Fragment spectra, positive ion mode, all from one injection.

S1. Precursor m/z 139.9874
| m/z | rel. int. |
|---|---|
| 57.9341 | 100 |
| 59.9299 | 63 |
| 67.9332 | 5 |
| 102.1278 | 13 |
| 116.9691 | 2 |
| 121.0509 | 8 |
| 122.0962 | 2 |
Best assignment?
Likely inorganic or metal-containing ion. Elutes at 17.2 min.

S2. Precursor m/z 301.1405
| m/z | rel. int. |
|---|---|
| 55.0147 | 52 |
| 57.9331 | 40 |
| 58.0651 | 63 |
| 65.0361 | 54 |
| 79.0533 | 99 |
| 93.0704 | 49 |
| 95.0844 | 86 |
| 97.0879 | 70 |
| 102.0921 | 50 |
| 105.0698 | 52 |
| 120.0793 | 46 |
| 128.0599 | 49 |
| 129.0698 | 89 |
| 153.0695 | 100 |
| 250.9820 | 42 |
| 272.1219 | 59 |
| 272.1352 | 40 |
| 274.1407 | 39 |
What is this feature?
Low-mass fragments fit 129.0698 C10H9+, 105.0698 C8H9+, 93.0704 C7H9+, 58.0651 C3H8N+. Elutes at 17.2 min.

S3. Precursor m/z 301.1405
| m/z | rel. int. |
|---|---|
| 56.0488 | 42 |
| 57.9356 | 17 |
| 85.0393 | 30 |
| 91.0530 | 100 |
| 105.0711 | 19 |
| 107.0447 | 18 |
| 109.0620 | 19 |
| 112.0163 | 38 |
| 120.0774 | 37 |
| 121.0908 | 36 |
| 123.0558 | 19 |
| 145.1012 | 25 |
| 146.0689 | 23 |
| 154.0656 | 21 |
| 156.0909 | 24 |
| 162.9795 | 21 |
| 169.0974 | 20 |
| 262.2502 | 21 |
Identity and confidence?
Ion formula probably C16H22NaO4+. A better scan would help confirm this. Elutes at 17.2 min.

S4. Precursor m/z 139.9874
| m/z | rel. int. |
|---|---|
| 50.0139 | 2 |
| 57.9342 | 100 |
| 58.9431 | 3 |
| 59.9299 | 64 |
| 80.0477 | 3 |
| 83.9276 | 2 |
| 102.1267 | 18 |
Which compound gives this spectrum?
Likely inorganic or metal-containing ion. Elutes at 17.3 min.

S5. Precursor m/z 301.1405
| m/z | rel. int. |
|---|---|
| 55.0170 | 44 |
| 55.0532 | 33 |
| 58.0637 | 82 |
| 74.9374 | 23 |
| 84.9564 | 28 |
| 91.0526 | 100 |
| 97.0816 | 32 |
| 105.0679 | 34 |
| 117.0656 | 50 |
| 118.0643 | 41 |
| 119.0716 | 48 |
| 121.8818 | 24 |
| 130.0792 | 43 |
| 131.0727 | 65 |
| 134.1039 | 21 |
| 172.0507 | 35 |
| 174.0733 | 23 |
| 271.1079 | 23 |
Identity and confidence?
Low-mass fragments fit 118.0643 C8H8N+, 117.0656 C4H9N2O2+, 55.0170 C3H3O+. Elutes at 17.3 min.

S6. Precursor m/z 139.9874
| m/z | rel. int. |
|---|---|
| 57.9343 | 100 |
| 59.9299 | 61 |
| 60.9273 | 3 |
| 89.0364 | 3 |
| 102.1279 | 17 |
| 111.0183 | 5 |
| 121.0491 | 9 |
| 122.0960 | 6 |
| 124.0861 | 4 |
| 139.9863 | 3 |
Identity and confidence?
Likely inorganic or metal-containing ion. Elutes at 17.4 min.

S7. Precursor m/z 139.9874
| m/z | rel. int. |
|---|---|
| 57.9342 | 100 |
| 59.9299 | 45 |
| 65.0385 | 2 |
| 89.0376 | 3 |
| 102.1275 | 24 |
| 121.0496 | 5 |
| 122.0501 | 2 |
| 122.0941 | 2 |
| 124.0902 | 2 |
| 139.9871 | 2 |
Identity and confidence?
Likely inorganic or metal-containing ion. Elutes at 17.4 min.

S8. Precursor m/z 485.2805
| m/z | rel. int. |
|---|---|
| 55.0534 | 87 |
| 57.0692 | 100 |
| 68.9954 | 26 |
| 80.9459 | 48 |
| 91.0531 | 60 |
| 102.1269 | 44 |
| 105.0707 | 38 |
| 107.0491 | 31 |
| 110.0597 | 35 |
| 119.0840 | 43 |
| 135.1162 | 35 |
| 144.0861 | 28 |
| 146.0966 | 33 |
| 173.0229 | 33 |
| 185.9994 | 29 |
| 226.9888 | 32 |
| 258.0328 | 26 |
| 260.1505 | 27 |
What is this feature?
Low-mass fragments fit 146.0966 C10H12N+, 135.1162 C10H15+, 110.0597 C6H8NO+, 107.0491 C7H7O+, 102.1269 C6H16N+, 57.0692 C4H9+, 55.0534 C4H7+. Elutes at 17.5 min.

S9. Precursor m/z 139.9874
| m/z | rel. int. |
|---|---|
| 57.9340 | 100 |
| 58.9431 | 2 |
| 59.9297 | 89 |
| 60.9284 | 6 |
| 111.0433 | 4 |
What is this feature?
Likely inorganic or metal-containing ion. Elutes at 17.6 min.

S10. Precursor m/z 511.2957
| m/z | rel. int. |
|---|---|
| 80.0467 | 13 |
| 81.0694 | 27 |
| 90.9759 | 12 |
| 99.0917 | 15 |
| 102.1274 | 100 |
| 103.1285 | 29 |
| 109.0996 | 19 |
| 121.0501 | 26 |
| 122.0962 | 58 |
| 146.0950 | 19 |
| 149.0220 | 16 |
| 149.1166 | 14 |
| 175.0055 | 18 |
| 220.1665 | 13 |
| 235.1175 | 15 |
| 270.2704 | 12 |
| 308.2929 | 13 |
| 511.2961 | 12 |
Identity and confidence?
Low-mass fragments fit 149.1166 C7H17O3+, 122.0962 C8H12N+, 102.1274 C6H16N+, 99.0917 C5H11N2+, 81.0694 C6H9+. Elutes at 17.7 min.

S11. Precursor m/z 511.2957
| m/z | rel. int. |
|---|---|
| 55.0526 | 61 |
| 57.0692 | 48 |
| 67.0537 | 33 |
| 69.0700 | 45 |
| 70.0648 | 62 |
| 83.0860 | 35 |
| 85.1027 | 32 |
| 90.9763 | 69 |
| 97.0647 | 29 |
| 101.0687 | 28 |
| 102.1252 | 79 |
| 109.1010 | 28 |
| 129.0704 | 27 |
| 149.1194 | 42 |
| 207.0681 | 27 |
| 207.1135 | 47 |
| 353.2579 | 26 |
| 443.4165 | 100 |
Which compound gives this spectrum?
Low-mass fragments fit 129.0704 C10H9+, 109.1010 C8H13+, 97.0647 C6H9O+, 83.0860 C6H11+, 70.0648 C4H8N+, 69.0700 C5H9+, 67.0537 C5H7+, 57.0692 C4H9+. Elutes at 17.7 min.

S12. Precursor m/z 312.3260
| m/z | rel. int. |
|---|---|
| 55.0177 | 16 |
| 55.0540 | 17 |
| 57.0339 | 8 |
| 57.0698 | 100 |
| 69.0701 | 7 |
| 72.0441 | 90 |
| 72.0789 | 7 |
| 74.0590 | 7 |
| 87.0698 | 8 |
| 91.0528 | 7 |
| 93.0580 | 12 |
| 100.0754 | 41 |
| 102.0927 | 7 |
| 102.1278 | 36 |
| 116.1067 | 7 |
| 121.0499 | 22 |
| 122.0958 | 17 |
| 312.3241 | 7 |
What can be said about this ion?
Likely formula C20H41NO ([M+H]+, ion C20H42NO+). Elutes at 18.1 min.
Peak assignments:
- 55.0177 C3H3O+
- 55.0540 C4H7+
- 57.0339 C3H5O+
- 57.0698 C4H9+
- 69.0701 C5H9+
- 72.0441 C3H6NO+
- 74.0590 C3H8NO+
- 100.0754 C5H10NO+
- 102.1278 C6H16N+
- 116.1067 C6H14NO+
- 312.3241 C20H42NO+ precursor
Possible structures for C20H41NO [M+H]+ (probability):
- N,N-dimethyloctadecanamide, CCCCCCCCCCCCCCCCCC(=O)N(C)C, p=0.30
- not listed, p=0.70

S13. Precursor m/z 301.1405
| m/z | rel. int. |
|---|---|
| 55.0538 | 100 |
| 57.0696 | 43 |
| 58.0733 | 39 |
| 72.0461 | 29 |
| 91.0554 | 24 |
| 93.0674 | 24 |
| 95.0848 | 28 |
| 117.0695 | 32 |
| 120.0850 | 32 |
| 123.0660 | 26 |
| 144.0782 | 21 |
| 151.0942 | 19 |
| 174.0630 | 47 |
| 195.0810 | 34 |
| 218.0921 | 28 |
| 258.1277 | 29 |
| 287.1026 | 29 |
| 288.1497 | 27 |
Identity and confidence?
Ion formula probably C16H22NaO4+. Elutes at 18.1 min.

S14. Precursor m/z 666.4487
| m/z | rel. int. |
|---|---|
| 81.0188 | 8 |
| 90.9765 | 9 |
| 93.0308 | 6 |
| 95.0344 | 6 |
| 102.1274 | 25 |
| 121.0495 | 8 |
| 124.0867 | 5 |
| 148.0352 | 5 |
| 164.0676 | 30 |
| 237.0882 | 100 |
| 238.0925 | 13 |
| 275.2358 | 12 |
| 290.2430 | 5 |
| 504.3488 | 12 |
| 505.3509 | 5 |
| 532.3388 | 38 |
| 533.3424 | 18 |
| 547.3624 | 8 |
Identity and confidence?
Low-mass fragments fit 121.0495 C4H9O4+, 102.1274 C6H16N+, 95.0344 C3H3N4+. Candidate ion formulas, none certain: C34H65N3NaO6S+ (score 0.12, explains 96%). Elutes at 18.2 min.

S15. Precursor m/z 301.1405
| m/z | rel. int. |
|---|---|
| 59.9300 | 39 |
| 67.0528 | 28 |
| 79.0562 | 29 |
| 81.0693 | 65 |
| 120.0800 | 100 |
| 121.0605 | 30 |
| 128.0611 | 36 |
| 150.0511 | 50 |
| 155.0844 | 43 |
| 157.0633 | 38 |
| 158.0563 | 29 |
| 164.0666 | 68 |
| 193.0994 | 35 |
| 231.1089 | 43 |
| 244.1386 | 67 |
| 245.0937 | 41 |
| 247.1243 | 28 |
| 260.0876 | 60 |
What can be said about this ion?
Low-mass fragments fit 120.0800 C8H10N+, 81.0693 C6H9+. Elutes at 18.3 min.

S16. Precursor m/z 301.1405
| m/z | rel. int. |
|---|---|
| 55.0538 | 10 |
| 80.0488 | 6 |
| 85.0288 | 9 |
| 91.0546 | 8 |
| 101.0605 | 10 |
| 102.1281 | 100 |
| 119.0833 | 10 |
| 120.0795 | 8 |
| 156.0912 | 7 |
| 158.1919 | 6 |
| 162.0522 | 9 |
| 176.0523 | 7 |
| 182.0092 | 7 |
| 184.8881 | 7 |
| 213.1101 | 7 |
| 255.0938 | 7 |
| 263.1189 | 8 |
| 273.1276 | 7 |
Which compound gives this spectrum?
Ion formula probably C16H22NaO4+. Much of the strong signal is not assigned to this ion. Elutes at 18.3 min.

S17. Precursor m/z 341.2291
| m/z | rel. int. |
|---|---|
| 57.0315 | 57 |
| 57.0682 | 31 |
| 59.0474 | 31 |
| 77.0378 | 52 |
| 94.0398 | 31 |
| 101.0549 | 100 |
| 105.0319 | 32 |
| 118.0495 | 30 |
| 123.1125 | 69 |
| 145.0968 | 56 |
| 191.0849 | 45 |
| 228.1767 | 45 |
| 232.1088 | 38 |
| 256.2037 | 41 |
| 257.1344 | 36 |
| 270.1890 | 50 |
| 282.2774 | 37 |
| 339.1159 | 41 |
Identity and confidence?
Low-mass fragments fit 118.0495 C4H8NO3+, 94.0398 C4H4N3+, 77.0378 C6H5+. Elutes at 18.3 min.

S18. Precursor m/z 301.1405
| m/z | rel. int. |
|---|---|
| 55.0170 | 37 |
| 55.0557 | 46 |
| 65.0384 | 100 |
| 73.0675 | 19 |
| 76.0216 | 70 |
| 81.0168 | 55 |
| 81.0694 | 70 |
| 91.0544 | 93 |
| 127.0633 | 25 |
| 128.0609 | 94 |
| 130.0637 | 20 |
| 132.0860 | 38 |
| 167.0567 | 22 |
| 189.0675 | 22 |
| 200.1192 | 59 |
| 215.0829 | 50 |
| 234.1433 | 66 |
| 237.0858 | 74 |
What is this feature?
Low-mass fragments fit 91.0544 C7H7+, 81.0694 C6H9+, 65.0384 C5H5+. Elutes at 18.4 min.

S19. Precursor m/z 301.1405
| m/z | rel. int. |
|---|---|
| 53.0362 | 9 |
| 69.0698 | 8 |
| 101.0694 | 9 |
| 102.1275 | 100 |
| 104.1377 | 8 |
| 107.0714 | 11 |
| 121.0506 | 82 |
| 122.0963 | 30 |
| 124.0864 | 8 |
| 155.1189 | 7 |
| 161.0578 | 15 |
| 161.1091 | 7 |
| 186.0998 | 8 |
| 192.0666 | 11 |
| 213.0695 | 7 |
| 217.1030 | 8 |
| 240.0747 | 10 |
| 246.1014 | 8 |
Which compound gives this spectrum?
Ion formula probably C14H17N6O2+. Elutes at 18.4 min.
Peak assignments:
- 69.0698 C5H9+
- 121.0506 C5H5N4+
- 122.0963 C8H12N+
- 124.0864 C6H10N3+
- 161.0578 C8H7N3O+•
- 240.0747 C11H8N6O+•

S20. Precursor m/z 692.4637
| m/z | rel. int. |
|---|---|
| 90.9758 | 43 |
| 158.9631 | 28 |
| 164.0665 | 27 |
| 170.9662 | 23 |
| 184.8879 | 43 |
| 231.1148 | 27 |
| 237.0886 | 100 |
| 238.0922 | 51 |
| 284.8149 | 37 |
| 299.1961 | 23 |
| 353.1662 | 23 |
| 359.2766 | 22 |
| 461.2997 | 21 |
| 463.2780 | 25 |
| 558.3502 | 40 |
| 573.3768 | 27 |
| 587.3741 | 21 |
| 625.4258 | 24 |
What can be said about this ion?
Not annotated. Elutes at 18.4 min.

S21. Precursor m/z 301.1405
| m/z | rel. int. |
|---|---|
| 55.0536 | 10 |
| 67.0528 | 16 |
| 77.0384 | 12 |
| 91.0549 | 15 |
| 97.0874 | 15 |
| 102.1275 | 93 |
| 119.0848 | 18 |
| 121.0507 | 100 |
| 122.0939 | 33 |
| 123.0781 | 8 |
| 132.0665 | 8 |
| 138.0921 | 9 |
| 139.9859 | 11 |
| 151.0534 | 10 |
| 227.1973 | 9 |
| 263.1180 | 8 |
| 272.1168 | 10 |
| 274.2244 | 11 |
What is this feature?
Ion formula probably C14H17N6O2+. Elutes at 18.4 min.

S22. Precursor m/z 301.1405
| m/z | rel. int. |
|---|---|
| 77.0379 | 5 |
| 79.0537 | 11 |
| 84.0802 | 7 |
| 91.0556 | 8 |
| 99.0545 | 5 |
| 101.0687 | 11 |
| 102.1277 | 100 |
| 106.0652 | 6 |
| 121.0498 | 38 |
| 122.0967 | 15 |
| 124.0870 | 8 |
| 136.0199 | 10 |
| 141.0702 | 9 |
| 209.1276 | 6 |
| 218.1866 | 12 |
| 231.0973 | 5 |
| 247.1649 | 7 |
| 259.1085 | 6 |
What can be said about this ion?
Ion formula probably C16H22NaO4+. A better scan would help confirm this. Much of the strong signal is not assigned to this ion. Elutes at 18.5 min.

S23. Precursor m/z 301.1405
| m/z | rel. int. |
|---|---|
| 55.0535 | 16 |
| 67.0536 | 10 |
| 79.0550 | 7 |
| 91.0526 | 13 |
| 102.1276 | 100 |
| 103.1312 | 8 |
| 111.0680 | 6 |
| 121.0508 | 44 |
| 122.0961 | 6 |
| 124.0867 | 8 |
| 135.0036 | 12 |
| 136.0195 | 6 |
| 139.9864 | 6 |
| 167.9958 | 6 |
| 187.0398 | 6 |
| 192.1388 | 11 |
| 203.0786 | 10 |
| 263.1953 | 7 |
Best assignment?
Ion formula probably C14H17N6O2+. Elutes at 18.5 min.

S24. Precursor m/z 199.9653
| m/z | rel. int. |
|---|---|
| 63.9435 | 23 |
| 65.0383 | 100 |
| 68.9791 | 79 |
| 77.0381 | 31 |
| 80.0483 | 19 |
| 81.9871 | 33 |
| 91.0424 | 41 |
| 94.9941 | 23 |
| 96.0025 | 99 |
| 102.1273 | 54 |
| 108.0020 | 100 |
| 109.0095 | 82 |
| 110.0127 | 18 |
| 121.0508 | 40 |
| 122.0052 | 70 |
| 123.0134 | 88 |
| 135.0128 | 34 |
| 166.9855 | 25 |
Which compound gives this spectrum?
Likely formula C7H5NS3 ([M+H]+, ion C7H6NS3+). Elutes at 18.6 min.
Peak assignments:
- 65.0383 C5H5+
- 68.9791 C3HS+
- 77.0381 C6H5+
- 81.9871 C4H2S+•
- 91.0424 C6H5N+•
- 94.9941 C5H3S+
- 96.0025 C5H4S+•
- 108.0020 C6H4S+•
- 122.0052 C6H4NS+ loss of CH2S2
- 123.0134 C6H5NS+•
- 135.0128 C7H5NS+•
- 166.9855 C7H5NS2+•
Possible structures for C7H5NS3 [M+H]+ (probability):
- 2-(disulfanyl)-1,3-benzothiazole, SSc1nc2ccccc2s1, p=0.49
- not listed, p=0.51

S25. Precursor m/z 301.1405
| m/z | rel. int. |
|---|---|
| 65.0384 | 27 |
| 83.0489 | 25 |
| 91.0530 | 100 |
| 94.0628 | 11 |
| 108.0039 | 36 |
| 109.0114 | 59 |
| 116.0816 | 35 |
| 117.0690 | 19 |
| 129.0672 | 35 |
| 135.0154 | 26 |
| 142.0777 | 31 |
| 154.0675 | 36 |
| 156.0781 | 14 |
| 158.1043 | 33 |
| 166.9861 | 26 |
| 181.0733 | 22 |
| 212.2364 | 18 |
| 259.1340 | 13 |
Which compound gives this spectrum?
Ion formula probably C16H22NaO4+. A better scan would help confirm this. Much of the strong signal is not assigned to this ion. Elutes at 18.6 min.

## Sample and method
Listed for the study as a whole: bacterial community associated with wheatgrass, Agropyron cristatum
Instrument: Agilent iFunnel 6550 Q-ToF LC/MS System
Study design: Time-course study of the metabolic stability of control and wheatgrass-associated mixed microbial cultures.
Run details: material: mixed microbial culture
Project: Metabolic output from Wheatgrass Mixed Microbial Culture
